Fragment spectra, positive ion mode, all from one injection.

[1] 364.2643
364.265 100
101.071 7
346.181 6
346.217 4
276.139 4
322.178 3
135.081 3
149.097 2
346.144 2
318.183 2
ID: Best ion formula, uncertain: C25H34NO+. This scan alone may not settle the call. Observed at 3.6 min.

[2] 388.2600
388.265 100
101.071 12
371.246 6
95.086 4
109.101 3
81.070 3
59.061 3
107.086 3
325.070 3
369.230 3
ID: Low-mass fragments fit 109.101 C8H13+, 107.086 C8H11+, 101.071 C4H9N2O+, 95.086 C7H11+, 81.070 C6H9+, 59.061 C2H7N2+. No formula scored well. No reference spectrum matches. Observed at 3.7 min.

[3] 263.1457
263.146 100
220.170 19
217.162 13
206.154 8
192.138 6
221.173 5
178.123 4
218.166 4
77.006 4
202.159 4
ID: No formula scored well. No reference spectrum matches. Observed at 3.5 min.

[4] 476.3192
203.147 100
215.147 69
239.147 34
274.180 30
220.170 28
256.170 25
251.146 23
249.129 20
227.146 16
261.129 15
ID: Formula candidates: C28H46NO3S+ (score 0.52, explains 96%). The first would be C28H45NO3S as [M+H]+. Assuming C28H46NO3S+: assigned ions: 274.180 C17H24NO2+, 256.170 C17H22NO+, 251.146 C15H23OS+, 239.147 C14H23OS+, 227.146 C13H23OS+, 220.170 C14H22NO+, 215.147 C12H23OS+, 203.147 C11H23OS+. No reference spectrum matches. Observed at 3.3 min.

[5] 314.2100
296.200 100 C20H26NO+ loss of H2O
314.211 63 precursor
74.097 15 C4H12N+
273.128 11
272.200 10 C18H26NO+ loss of C2H2O
297.202 9
295.189 9
200.107 9 C13H14NO+
188.107 8 C12H14NO+
214.123 8 C14H16NO+
ID: Best ion formula, uncertain: C20H28NO2+. Observed at 3.7 min.
Structure candidates for C20H27NO2 [M+H]+, most likely first: Oxilorphan, Oc1ccc2c(c1)C13CCCCC1(O)C(C2)N(CC1CC1)CC3: 23% | other: 77%

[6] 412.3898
367.332 100 C22H43N2O2+ loss of C2H7N
156.175 39 C10H22N+
349.322 32 C22H41N2O+ loss of C2H9NO
368.335 10
212.165 6 C12H22NO2+
166.159 5 C11H20N+
ID: Best ion formula, uncertain: C24H50N3O2+. Observed at 3.8 min.

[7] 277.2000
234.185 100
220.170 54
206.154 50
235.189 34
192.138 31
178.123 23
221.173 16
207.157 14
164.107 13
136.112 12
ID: Best ion formula, uncertain: C14H29O5+. This scan alone may not settle the call. Some main peaks are unassigned, so the spectrum may be mixed. Observed at 3.6 min.

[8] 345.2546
300.195 100 C19H26NO2+ loss of C2H7N
282.185 79 C19H24NO+ loss of C2H9NO
258.185 19 C17H24NO+ loss of C4H9NO
301.199 10
283.189 8
174.091 6 C11H12NO+
254.190 6 C18H24N+ loss of C3H9NO2
186.091 5 C12H12NO+
200.107 5 C13H14NO+
196.077 5
ID: Best ion formula, uncertain: C21H33N2O2+. Observed at 3.6 min.

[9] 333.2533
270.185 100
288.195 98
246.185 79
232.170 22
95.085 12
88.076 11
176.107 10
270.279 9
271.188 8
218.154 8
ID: Mass differences fit C2H7N to 288.195. Low-mass fragments fit 95.085 C7H11+, 88.076 C4H10NO+. Formula candidates: C20H33N2O2+ (score 0.38, explains 76%). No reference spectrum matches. Observed at 3.6 min.

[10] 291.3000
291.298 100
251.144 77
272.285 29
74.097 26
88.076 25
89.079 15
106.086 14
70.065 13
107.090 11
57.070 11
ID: Best ion formula, uncertain: C16H39N2O2+. Observed at 3.7 min.

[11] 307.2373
220.170 100 C14H22NO+ loss of C2H10NNaO
206.154 65 C13H20NO+
192.138 36
262.180 19
178.123 13
290.190 8
164.107 7 C10H14NO+
221.173 6
174.128 6
207.158 5
ID: Best ion formula, uncertain: C16H32N2NaO2+. This ion alone may not settle the call. Observed at 3.3 min.

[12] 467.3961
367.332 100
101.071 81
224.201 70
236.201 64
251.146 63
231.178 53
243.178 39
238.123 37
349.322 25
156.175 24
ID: Low-mass fragments fit 156.175 C10H22N+, 101.071 C4H9N2O+. No formula scored well. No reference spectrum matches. Observed at 3.8 min.

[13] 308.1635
266.154 100
308.164 31 precursor
290.153 12 C18H21NNaO+ loss of H2O
252.138 11 C17H18NO+ loss of CH5NaO
267.157 9
184.076 9 C12H10NO+
263.146 6
158.097 6 C11H12N+
220.170 5 C14H22NO+ loss of C4HNaO
ID: Best ion formula, uncertain: C18H23NNaO2+. This ion alone may not settle the call. Observed at 3.6 min.

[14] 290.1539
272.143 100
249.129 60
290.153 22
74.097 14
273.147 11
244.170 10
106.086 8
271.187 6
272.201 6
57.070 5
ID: Mass differences fit H2O to 272.143. Formula candidates: C20H20NO+ (score 0.84, explains 59%); C12H24N3O3S+ (score 0.13, explains 60%). The first would be C20H19NO as [M+H]+. Assuming C20H20NO+: main product ions: 272.143 C20H18N+, 249.129 C18H17O+, 74.097 C4H12N+, 57.070 C4H9+. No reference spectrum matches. Observed at 3.4 min.

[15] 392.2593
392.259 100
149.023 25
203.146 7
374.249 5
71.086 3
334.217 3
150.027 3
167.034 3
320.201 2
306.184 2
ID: Mass differences fit H2O to 374.249. Low-mass fragments fit 71.086 C5H11+. Formula candidates: C18H38N3O4S+ (score 0.17, explains 95%). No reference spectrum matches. Observed at 3.5 min.

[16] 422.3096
220.170 100
215.147 64 C12H23OS+
208.170 61 C13H22NO+
203.147 60 C11H23OS+
227.147 8 C13H23OS+
196.170 8 C12H22NO+
216.151 7
119.049 7
217.142 6
205.142 5
ID: Best ion formula, uncertain: C22H48NO2S2+. This ion alone may not settle the call. Observed at 3.3 min.

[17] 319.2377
232.170 100 C15H22NO+ loss of C4H9NO
274.180 35 C17H24NO2+ loss of C2H7N
218.154 25 C14H20NO+
256.170 22 C17H22NO+ loss of C2H9NO
204.139 10 C13H18NO+
233.173 8
302.153 6
214.159 5 C15H20N+
176.107 4 C11H14NO+
ID: Best ion formula, uncertain: C19H31N2O2+. Observed at 3.5 min.

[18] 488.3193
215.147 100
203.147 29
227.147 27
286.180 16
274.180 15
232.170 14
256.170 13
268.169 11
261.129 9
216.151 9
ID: Best ion formula, uncertain: C25H46NO8+. This scan alone may not settle the call. Some main peaks are unassigned, so the spectrum may be mixed. Observed at 3.3 min.

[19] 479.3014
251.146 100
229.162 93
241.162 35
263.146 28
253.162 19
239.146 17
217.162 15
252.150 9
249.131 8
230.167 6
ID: Formula candidates: C24H47O7S+ (score 0.16, explains 100%). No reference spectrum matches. Observed at 3.5 min.

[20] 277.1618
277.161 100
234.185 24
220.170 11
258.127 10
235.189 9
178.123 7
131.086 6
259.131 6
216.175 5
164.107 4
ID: Best ion formula, uncertain: C15H26NaOS+. This ion alone may not settle the call. Observed at 3.7 min.

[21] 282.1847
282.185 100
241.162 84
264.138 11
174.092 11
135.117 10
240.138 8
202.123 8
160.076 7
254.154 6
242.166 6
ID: C19H24NO+; most likely C19H23NO as [M+H]+. No structure assigned. Observed at 3.7 min.

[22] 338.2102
138.049 100
338.212 84 precursor
124.112 33 C8H14N+
320.202 31 C22H26NO+ loss of H2O
174.091 18 C11H12NO+
188.107 18 C12H14NO+
136.052 17 C8H8O2+•
160.076 17 C10H10NO+
159.117 16 C12H15+
145.101 16 C11H13+
ID: Best ion formula, uncertain: C22H28NO2+. Observed at 3.7 min.

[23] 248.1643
203.147 100
206.154 80 C13H20NO+ loss of C2H2O
192.138 43 C12H18NO+ loss of C3H4O
178.123 40 C11H16NO+ loss of C4H6O
190.123 26 C12H16NO+ loss of C3H6O
164.107 25 C10H14NO+ loss of C5H8O
188.143 20 C13H18N+ loss of C2H4O2
176.107 15 C11H14NO+ loss of C4H8O
174.128 13 C12H16N+ loss of C3H6O2
77.006 10
ID: C15H22NO2+; most likely C15H21NO2 as [M+H]+. No structure assigned. Observed at 3.3 min.

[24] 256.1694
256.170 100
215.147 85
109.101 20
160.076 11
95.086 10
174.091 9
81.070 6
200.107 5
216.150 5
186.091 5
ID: Ion formula C17H22NO+; adduct and structure open. Observed at 3.3 min.

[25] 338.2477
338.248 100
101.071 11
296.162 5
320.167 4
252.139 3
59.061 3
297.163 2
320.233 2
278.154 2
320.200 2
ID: Ion formula C23H32NO+; adduct and structure open. This scan alone may not settle the call. Observed at 3.5 min.

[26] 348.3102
156.175 100 C10H22N+
348.312 44 precursor
166.159 26 C11H20N+
212.165 17
83.086 14 C6H11+
284.201 14
256.264 11 C16H34NO+ loss of C3H8O3
330.184 11
302.212 8
95.086 8 C7H11+
ID: Ion formula C19H42NO4+; adduct and structure open. This scan alone may not settle the call. Observed at 3.8 min.

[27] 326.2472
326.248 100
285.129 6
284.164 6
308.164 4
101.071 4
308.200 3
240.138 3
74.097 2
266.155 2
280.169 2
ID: Ion formula C22H32NO+; adduct and structure open. This scan alone may not settle the call. Observed at 3.5 min.

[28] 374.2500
374.249 100 precursor
101.071 5
229.162 3 C13H25OS+
357.232 3
129.074 3 C7H13S+
81.070 2 C6H9+
345.210 2
95.086 2 C7H11+
109.102 2 C8H13+
115.058 2 C6H11S+
ID: Best ion formula, uncertain: C23H36NOS+. Observed at 3.5 min.
Structure candidates for C23H35NOS [M+H]+, most likely first: Curacin A, C=CCC(CCC(C)=CC=CCCC=CC1CSC(C2CC2C)=N1)OC: 50% | other: 50%

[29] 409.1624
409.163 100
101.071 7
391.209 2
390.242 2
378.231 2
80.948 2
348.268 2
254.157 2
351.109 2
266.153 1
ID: Best ion formula, uncertain: C22H26NaO6+. This scan alone may not settle the call. Observed at 3.6 min.

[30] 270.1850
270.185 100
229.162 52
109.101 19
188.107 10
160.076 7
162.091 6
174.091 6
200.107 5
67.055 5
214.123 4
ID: Best ion formula, uncertain: C18H24NO+. Observed at 3.5 min.

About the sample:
Source given for the study: environmental samples
Instrument: Q Exactive
Preparation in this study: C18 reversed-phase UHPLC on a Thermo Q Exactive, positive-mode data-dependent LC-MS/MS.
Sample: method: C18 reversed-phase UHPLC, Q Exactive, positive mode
Data set: EMP 500 Metabolomics
